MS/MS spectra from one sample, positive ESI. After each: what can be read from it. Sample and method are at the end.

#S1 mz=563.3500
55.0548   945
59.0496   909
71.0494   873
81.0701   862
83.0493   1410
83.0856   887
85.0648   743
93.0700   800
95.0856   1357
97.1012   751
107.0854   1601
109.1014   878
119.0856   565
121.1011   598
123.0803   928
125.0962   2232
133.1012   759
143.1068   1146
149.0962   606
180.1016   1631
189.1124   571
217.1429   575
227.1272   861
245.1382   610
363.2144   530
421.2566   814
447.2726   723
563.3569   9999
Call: Small ions: 119.0856 C9H11+, 109.1014 C8H13+, 107.0854 C8H11+, 97.1012 C7H13+, 95.0856 C7H11+, 93.0700 C7H9+, 83.0856 C6H11+, 81.0701 C6H9+, 71.0494 C4H7O+, 59.0496 C3H7O+, 55.0548 C4H7+. It comes off at 4.5 min.

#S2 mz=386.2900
55.0548   688 C4H7+
59.0496   676 C3H7O+
60.0812   1416 C3H10N+
67.0546   1660 C5H7+
69.0702   897 C5H9+
79.0544   653 C6H7+
81.0700   2893 C6H9+
83.0857   2832 C6H11+
85.0285   1659 C4H5O2+
93.0699   906 C7H9+
95.0855   7001 C7H11+
97.1012   1432 C7H13+
99.0806   741 C6H11O+
107.0855   1022 C8H11+
109.1012   6445 C8H13+
111.0805   705 C7H11O+
119.0858   724 C9H11+
121.1012   1077
123.0806   742
123.1169   1566 C9H15+
125.0960   1008
133.1011   969
139.1119   779 C9H15O+
149.0961   754 C10H13O+
151.1119   665 C10H15O+
165.1639   2027 C12H21+
183.1744   2106 C12H23O+
386.2903   9999 precursor
Call: Likely formula C21H39NO5 ([M+H]+, ion C21H40NO5+). It comes off at 4.5 min.

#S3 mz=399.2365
55.0548   1357 C4H7+
67.0546   5668 C5H7+
69.0338   702 C4H5O+
79.0545   868 C6H7+
81.0700   1927 C6H9+
83.0856   2322 C6H11+
91.0542   734 C7H7+
93.0699   1694 C7H9+
95.0855   2771 C7H11+
97.1012   5751 C7H13+
99.0804   886 C6H11O+
107.0855   2464 C8H11+
109.1012   9999 C8H13+
111.0805   1024 C7H11O+
119.0855   1400 C9H11+
121.1012   871
125.0961   8197
133.1011   721
135.0804   954 C9H11O+
137.0961   1835 C9H13O+
153.0910   821 C9H13O2+
155.1066   1860 C9H15O2+
163.1118   828 C11H15O+
171.1017   1289 C9H15O3+
173.1168   1644 C9H17O3+
189.1121   6332 C9H17O4+
227.1278   4711 C12H19O4+ (C9H16O3 lost)
399.2364   4575 precursor
Call: Likely formula C21H34O7 ([M+H]+, ion C21H35O7+). It comes off at 4.6 min.

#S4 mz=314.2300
67.0546   1376 C5H7+
69.0702   5024 C5H9+
81.0700   2641 C6H9+
83.0856   1535 C6H11+
93.0699   2422 C7H9+
95.0855   4558 C7H11+
97.0648   1680 C6H9O+
107.0855   2229 C8H11+
109.1012   3078 C8H13+
111.1168   4187 C8H15+
119.0855   1622 C9H11+ (C8H21NO4 lost)
121.1012   3095
123.0805   1285
125.0597   9999 C7H9O2+ (C10H23NO2 lost)
133.1011   1505
135.1167   2425 C10H15+ (C7H17NO4 lost)
139.1117   2362 C9H15O+ (C8H17NO3 lost)
149.1325   2922 C11H17+ (C6H15NO4 lost)
151.0756   1254 C9H11O2+ (C8H21NO2 lost)
155.1065   1194 C9H15O2+ (C8H17NO2 lost)
165.0910   3952 C10H13O2+ (C7H19NO2 lost)
169.0861   1428 C9H13O3+ (C8H19NO lost)
177.0913   1167
183.1016   5756 C10H15O3+ (C7H17NO lost)
195.1015   4931
209.1174   1772
261.1847   2966 C17H25O2+ (2 H2O + NH3 lost)
279.1950   9267 C17H27O3+ (H2O + NH3 lost)
Call: Ion formula probably C17H32NO4+. It comes off at 4.6 min.

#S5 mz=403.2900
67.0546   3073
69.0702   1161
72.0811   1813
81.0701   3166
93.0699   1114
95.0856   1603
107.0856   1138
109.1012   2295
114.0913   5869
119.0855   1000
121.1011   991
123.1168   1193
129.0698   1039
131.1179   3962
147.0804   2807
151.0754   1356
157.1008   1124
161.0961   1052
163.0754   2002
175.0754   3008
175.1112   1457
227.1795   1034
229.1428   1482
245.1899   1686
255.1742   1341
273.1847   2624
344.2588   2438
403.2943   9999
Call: Small ions: 157.1008 C12H13+, 129.0698 C10H9+, 123.1168 C9H15+, 119.0855 C9H11+, 109.1012 C8H13+, 107.0856 C8H11+, 95.0856 C7H11+, 93.0699 C7H9+, 81.0701 C6H9+, 72.0811 C4H10N+, 69.0702 C5H9+, 67.0546 C5H7+. Ranked ion formulas (unconfirmed): C19H39N4O5+ 0.09. It comes off at 4.6 min.

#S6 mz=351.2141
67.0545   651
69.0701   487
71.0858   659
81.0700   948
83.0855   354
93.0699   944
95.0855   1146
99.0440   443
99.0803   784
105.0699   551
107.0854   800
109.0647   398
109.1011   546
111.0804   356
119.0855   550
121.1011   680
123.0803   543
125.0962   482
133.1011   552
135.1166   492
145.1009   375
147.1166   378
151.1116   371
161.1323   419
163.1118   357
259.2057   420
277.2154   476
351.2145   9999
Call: Precursor loses C2H2O3 to 277.2154. Small ions: 161.1323 C12H17+, 147.1166 C11H15+, 145.1009 C11H13+, 135.1166 C10H15+, 119.0855 C9H11+, 109.1011 C8H13+, 107.0854 C8H11+, 105.0699 C8H9+, 95.0855 C7H11+, 93.0699 C7H9+, 83.0855 C6H11+, 81.0700 C6H9+, 71.0858 C5H11+, 69.0701 C5H9+, 67.0545 C5H7+. It comes off at 4.6 min.

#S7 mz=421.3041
67.0546   1625 C5H7+
69.0702   765 C5H9+
72.0810   1145 C4H10N+
81.0700   1982 C6H9+
95.0855   1120 C7H11+
109.1012   1022 C8H13+
114.0913   4553 C6H12NO+
123.1167   694 C9H15+
131.1178   2744 C6H15N2O+
147.0804   1902 C10H11O+
149.0961   693 C10H13O+
151.0754   1066 C9H11O2+
157.1000   654
161.0960   635 C11H13O+
163.0753   1256 C10H11O2+
171.1168   693 C13H15+
175.0754   2007 C11H11O2+
175.1115   875 C12H15O+
227.1792   818 C17H23+ (C7H18N2O4 lost)
245.1898   1302 C17H25O+ (C7H16N2O3 lost)
255.1741   1125
273.1845   1950 C18H25O2+ (C6H16N2O2 lost)
344.2584   1694 C22H34NO2+ (C2H7NO2 lost)
361.2845   651 C22H37N2O2+ (C2H4O2 lost)
367.2997   829
385.3132   677
403.2953   9999 C24H39N2O3+ (H2O lost)
404.2987   751
Call: Likely formula C24H40N2O4 ([M+H]+, ion C24H41N2O4+). It comes off at 4.6 min.

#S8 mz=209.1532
69.0702   1343 C5H9+ (C8H12O2 lost)
71.0495   3122 C4H7O+ (C9H14O lost)
81.0700   2798 C6H9+ (C7H12O2 lost)
84.9598   9999
85.0648   1238 C5H9O+ (C8H12O lost)
93.0699   4248 C7H9+ (C6H12O2 lost)
95.0855   1878 C7H11+ (C6H10O2 lost)
99.0441   9652 C5H7O2+ (C8H14 lost)
102.9703   2320
105.0699   1382 C8H9+ (C5H12O2 lost)
107.0855   2512 C8H11+ (C5H10O2 lost)
109.0649   1416 C7H9O+ (C6H12O lost)
109.1012   2549 C8H13+ (C5H8O2 lost)
111.0805   2298 C7H11O+ (C6H10O lost)
121.1012   1697
123.0805   3076
131.0854   1588 C10H11+ (C3H10O2 lost)
133.1012   5205
135.0805   1471 C9H11O+ (C4H10O lost)
139.0389   2573
143.9969   3513
149.1326   1546 C11H17+ (C2H4O2 lost)
151.1119   3828 C10H15O+ (C3H6O lost)
153.0548   3689
153.0910   6303 C9H13O2+ (C4H8 lost)
173.1326   2395 C13H17+ (2 H2O lost)
191.1431   2281 C13H19O+ (H2O lost)
209.1528   3215 precursor
Call: Likely formula C13H20O2 ([M+H]+, ion C13H21O2+). It comes off at 4.6 min.
Chance of each structure for C13H20O2 [M+H]+: CC(=O)C=CC12OC1(C)CCCC2(C)C 10%; CC(=O)C=CC1C(C)=CC(O)CC1(C)C 6%; other 84%

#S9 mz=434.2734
55.0548   1305 C4H7+
67.0546   1434 C5H7+
71.0859   2428 C5H11+
81.0701   1987 C6H9+
83.0857   1299 C6H11+
85.0286   1797 C4H5O2+
93.0699   2430 C7H9+
95.0856   3625 C7H11+
97.1013   2593 C7H13+
99.0805   3415 C6H11O+
107.0856   2292 C8H11+
109.1013   4238 C8H13+
119.0856   1378 C9H11+
121.1013   1748
125.0961   4106
127.0389   1384 C6H7O3+
135.1167   1611 C10H15+
137.0458   9999
137.0961   2619 C9H13O+
145.1012   1172 C11H13+
155.1067   3029 C9H15O2+
163.1119   1503 C11H15O+
189.1122   5678 C9H17O4+
227.1279   6137 C12H19O4+
245.1381   3606 C12H21O5+ (C9H19NO3 lost)
325.2006   1237 C18H29O5+ (C3H11NO3 lost)
343.2111   1188 C18H31O6+ (C3H9NO2 lost)
399.2374   5810 C21H35O7+ (H2O + NH3 lost)
Call: Ion formula probably C21H40NO8+. It comes off at 4.6 min.

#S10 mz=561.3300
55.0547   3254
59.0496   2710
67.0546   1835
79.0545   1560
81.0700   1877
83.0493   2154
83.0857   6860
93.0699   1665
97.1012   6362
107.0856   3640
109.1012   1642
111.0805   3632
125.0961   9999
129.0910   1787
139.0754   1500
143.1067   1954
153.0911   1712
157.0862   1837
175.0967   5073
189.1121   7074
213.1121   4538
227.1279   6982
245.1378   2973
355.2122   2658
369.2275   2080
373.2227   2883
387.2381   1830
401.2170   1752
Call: Small ions: 109.1012 C8H13+, 107.0856 C8H11+, 97.1012 C7H13+, 93.0699 C7H9+, 83.0857 C6H11+, 81.0700 C6H9+, 79.0545 C6H7+, 67.0546 C5H7+, 59.0496 C3H7O+, 55.0547 C4H7+. Ranked ion formulas (unconfirmed): C28H49O11+ 0.36; C34H45N2O5+ 0.11. It comes off at 4.6 min.

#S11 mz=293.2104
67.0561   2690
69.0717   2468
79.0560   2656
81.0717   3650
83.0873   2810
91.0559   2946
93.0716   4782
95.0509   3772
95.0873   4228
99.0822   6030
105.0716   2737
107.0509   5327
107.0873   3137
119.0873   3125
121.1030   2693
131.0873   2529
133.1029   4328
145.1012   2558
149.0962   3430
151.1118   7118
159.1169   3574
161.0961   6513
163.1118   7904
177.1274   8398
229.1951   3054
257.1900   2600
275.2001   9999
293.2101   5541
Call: Composition C18H29O3+; not identified further. This scan alone may not settle the call. Much of the strong signal is not assigned to this ion. It comes off at 4.6 min.

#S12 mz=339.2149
55.0548   348 C4H7+
67.0546   571 C5H7+
69.0702   373 C5H9+
71.0859   980 C5H11+
81.0700   845 C6H9+
83.0857   418 C6H11+
93.0700   1163 C7H9+
95.0491   390 C6H7O+
95.0855   835 C7H11+
97.0649   338 C6H9O+
99.0805   992 C6H11O+
107.0857   890 C8H11+
109.1013   714 C8H13+
119.0856   344 C9H11+
121.1012   532
123.0805   343
125.0963   460
133.1011   562
135.0805   347 C9H11O+
135.1169   846 C10H15+
137.0964   358 C9H13O+
149.0962   1932 C10H13O+ (C9H18O4 lost)
151.1120   669 C10H15O+ (C9H16O4 lost)
170.0576   657 C8H10O4+•
180.1018   608
293.2103   969 C18H29O3+ (CH2O2 lost)
303.1950   479 C19H27O3+ (2 H2O lost)
339.2144   9999 precursor
Call: Ion formula probably C19H31O5+. This scan alone may not settle the call. It comes off at 4.6 min.

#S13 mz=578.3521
55.0547   3462 C4H7+
59.0496   8764 C3H7O+
67.0546   2195 C5H7+
81.0700   2008 C6H9+
83.0492   2744 C5H7O+
83.0857   7958 C6H11+
93.0699   1804 C7H9+
95.0855   1877 C7H11+
97.1012   5834 C7H13+
107.0854   2971 C8H11+
109.1012   2010 C8H13+
111.0805   4262 C7H11O+
125.0961   9950
129.0910   2145 C7H13O2+
153.0911   1794 C9H13O2+
157.0860   2717 C8H13O3+
175.0967   5893 C8H15O4+
189.1121   8715 C9H17O4+
213.1122   7065 C11H17O4+
227.1279   9999 C12H19O4+
231.1226   2671 C11H19O5+
245.1379   3803 C12H21O5+
355.2117   3518 C19H31O6+
369.2261   1982 C20H33O6+
373.2223   4604 C19H33O7+
387.2382   2519 C20H35O7+ (C8H17NO4 lost)
401.2179   2181 C20H33O8+ (C8H19NO3 lost)
543.3159   2087 C28H47O10+ (H2O + NH3 lost)
Call: Ion formula probably C28H52NO11+. It comes off at 4.6 min.

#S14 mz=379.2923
67.0546   2491 C5H7+
69.0702   2680 C5H9+
70.0655   3257 C4H8N+
72.0811   5903 C4H10N+
81.0701   3930 C6H9+
93.0700   4033 C7H9+
95.0856   4677 C7H11+
99.0440   2237 C5H7O2+
99.0804   2087 C6H11O+
105.0700   2600 C8H9+
107.0856   3818 C8H11+
109.1013   2573 C8H13+
119.0856   3901 C9H11+
121.1013   3449
125.0961   2405
127.1116   2910 C8H15O+
133.1013   3830
145.1013   2156 C11H13+
147.1170   2379 C11H15+
157.1015   2287 C12H13+
185.0961   3718 C13H13O+ (C9H26N2O2 lost)
227.1797   2519
255.1742   9999
259.1691   5952
326.2475   2815 C22H32NO+ (2 H2O + NH3 lost)
343.2734   2154 C22H35N2O+ (2 H2O lost)
344.2571   2081 C22H34NO2+ (H2O + NH3 lost)
361.2845   5209 C22H37N2O2+ (H2O lost)
Call: Likely formula C22H38N2O3 ([M+H]+, ion C22H39N2O3+). It comes off at 4.6 min.

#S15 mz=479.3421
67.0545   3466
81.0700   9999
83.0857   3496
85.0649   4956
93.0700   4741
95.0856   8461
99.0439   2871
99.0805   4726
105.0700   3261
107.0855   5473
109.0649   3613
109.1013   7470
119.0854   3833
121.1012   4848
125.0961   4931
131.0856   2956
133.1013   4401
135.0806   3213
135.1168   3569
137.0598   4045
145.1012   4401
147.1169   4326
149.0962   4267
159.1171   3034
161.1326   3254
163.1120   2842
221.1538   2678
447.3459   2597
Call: Small ions: 161.1326 C12H17+, 159.1171 C12H15+, 147.1169 C11H15+, 145.1012 C11H13+, 135.1168 C10H15+, 131.0856 C10H11+, 119.0854 C9H11+, 109.1013 C8H13+, 107.0855 C8H11+, 105.0700 C8H9+, 95.0856 C7H11+, 93.0700 C7H9+, 83.0857 C6H11+, 81.0700 C6H9+, 67.0545 C5H7+. It comes off at 4.6 min.

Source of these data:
Source: Homo sapiens
Mass spectrometer: Q Exactive
Preparation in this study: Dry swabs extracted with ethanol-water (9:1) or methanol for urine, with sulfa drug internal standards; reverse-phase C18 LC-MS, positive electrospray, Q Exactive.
Clinical group: healthy
Material: feces
Method: C18 positive ESI, Q Exactive
Extract: ethanol-water (9:1)
Data set: Amerindians UrbanizationGradient
